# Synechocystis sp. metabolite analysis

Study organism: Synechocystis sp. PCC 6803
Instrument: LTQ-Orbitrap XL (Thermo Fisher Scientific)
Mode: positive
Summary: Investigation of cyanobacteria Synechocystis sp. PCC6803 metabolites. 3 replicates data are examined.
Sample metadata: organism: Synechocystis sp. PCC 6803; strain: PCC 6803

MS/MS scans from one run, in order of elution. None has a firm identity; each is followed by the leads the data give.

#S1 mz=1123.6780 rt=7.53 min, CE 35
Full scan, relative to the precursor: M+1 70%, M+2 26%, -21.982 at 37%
609.2806 : 34 | 994.5983 : 9 "C54H81N7NaO9+" | 995.6027 : 5 | 1037.6415 : 5 | 1065.6351 : 100 "C57H86N8NaO10+ loss of C3H6O" | 1066.6379 : 63 | 1067.6442 : 5 | 1105.6670 : 25 "C60H90N8NaO10+ loss of H2O" | 1106.6703 : 17
Annotation?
Tentative composition C60H92N8NaO11+.
Candidates for C60H92N8O11 [M+Na]+, with the chance of each: Aureobasidin A, CCC(C)C1NC(=O)C2CCCN2C(=O)C(Cc2ccccc2)N(C)C(=O)C(Cc2ccccc2)NC(=O)C(C(C)C)N(C)C(=O)C(C(C)CC)OC(=O)C(C(C)(C)O)N(C)C(=O)C(CC(C)C)NC(=O)C(C(C)C)N(C)C1=O, p=29%; other, p=71%

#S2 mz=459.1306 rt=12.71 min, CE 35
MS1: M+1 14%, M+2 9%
138.0221 : 5 "C3H8NO3S+" | 230.0693 : 100 "C6H16NO6S+" | 231.0729 : 4 | 235.1805 : 13
What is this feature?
Tentative composition C12H31N2O12S2+. Class: Organic sulfonic acids and derivatives.

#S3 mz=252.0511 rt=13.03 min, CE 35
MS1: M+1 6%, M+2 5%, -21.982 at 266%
144.0631 : 4 "C4H11NNaO3+" | 148.0039 : 100 "C2H7NNaO3S+" | 160.0040 : 44 "C3H7NNaO3S+ loss of C3H8O3" | 186.0195 : 12 | 198.0197 : 10 | 216.0302 : 19 | 234.0407 : 19 "C6H13NNaO5S+ loss of H2O" | 235.1805 : 40
Identity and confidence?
[M+Na]+ of C6H15NO6S; best candidate, uncertain: TES, O=S(=O)(O)CCNC(CO)(CO)CO. Class: Organic sulfonic acids and derivatives.
Candidates for C6H15NO6S [M+Na]+, with the chance of each: TES, O=S(=O)(O)CCNC(CO)(CO)CO, p=54%; O=S(=O)(O)CCNCC(O)C(O)CO, p=13%; O=S(=O)(O)CCNCC(O)(CO)CO (in silico), p=4%; other, p=29%

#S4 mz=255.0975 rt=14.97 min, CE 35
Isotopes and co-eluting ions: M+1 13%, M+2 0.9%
123.0552 : 100 "C6H7N2O+" | 235.1805 : 15
Annotation?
The ion is C11H15N2O5+.

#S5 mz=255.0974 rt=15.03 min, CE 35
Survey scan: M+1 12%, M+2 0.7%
123.0552 : 100 "C6H7N2O+" | 235.1805 : 16
Annotation?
The ion is C11H15N2O5+.

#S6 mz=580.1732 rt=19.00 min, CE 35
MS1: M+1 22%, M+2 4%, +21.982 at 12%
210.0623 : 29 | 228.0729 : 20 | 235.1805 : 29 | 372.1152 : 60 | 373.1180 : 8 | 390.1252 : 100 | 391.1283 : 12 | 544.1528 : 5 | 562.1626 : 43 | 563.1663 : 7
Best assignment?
Losses from the precursor: H2O to 562.1626. No confident formula. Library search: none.

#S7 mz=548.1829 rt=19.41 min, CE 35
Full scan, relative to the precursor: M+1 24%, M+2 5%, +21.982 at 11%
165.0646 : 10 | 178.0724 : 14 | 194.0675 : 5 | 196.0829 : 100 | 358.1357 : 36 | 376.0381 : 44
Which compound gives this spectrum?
No confident formula. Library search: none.

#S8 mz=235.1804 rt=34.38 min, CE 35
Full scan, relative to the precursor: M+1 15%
86.0964 : 92 "C5H12N+" | 235.1805 : 100 "precursor"
Which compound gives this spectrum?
Ion C14H23N2O+, likely [M+H]+ of C14H22N2O; structure open. A better scan would help confirm this.
